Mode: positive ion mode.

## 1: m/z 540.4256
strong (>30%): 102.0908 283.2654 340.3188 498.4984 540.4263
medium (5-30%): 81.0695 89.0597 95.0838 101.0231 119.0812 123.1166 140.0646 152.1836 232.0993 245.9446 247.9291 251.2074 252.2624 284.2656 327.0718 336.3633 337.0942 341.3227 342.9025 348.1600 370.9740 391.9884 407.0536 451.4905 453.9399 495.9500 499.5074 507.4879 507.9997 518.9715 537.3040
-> Fragment formulas: 283.2654 C18H35O2+, 123.1166 C9H15+, 102.0908 C5H12NO+. Best ion formula, uncertain: C31H58NO6+. tR 6.0 min.

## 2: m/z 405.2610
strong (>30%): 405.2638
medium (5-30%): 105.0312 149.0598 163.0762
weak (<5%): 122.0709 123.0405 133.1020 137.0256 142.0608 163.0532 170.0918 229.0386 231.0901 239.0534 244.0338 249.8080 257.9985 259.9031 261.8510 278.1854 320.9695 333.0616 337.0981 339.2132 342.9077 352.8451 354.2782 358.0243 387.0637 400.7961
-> Fragments with one fitting formula: 142.0608 C5H8N3O2+, 133.1020 C10H13+. tR 5.5 min.

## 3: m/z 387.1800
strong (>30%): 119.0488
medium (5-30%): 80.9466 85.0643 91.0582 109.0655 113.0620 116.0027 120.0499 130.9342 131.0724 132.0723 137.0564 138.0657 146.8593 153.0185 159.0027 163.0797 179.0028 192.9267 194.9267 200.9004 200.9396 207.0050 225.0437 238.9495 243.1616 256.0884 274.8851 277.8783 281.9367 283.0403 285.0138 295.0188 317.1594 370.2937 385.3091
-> Best ion formula, uncertain: C22H27O6+. A better scan would help confirm this. Some main peaks are unassigned, so the spectrum may be mixed. tR 4.6 min.

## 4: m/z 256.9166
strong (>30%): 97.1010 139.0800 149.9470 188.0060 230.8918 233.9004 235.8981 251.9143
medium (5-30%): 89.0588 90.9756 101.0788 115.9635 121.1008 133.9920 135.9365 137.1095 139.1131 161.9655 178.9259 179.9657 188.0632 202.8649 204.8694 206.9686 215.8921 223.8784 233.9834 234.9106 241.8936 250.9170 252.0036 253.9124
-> Not annotated. tR 8.4 min.

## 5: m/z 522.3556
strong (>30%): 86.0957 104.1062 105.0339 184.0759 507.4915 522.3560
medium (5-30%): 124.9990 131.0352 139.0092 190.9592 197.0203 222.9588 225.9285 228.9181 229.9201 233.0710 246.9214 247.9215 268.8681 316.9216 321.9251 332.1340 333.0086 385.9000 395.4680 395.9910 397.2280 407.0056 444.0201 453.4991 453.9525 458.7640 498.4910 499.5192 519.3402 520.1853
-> Fragment formulas: 184.0759 C12H10NO+, 105.0339 C7H5O+, 104.1062 C5H14NO+, 86.0957 C5H12N+. Composition C26H53NO7P+; not identified further. Some main peaks are unassigned, so the spectrum may be mixed. tR 5.4 min.

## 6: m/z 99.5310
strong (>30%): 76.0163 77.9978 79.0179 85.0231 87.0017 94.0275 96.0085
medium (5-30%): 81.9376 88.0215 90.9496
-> Unassigned. tR 3.1 min.

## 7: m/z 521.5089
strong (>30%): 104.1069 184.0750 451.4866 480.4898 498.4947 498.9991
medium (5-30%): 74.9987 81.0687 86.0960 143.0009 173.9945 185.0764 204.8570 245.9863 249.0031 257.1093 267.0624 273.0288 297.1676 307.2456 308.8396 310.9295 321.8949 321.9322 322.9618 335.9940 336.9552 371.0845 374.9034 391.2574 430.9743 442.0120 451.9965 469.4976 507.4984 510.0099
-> Candidate ion formulas, none certain: C33H65N2O2+, score 0.10. Fragments with one fitting formula: 104.1069 C5H14NO+, 86.0960 C5H12N+. tR 5.0 min.

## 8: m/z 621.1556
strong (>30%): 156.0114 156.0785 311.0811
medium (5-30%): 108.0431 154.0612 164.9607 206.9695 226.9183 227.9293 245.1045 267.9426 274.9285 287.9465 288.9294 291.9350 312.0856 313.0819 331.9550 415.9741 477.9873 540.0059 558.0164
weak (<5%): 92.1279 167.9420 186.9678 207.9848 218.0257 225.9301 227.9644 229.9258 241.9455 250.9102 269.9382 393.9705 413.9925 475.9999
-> [2M+H]+ of C12H14N4O4S; a weak lead is Sulfadimethoxine, COc1cc(NS(=O)(=O)c2ccc(N)cc2)nc(OC)n1 or something close to it. Another ion of the same compound would help confirm this. tR 3.2 min.

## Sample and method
Acquired on: maXis
Sample: run type: blank
Data set: CMI - UVA Fecal Metabolomics 10.11.2018
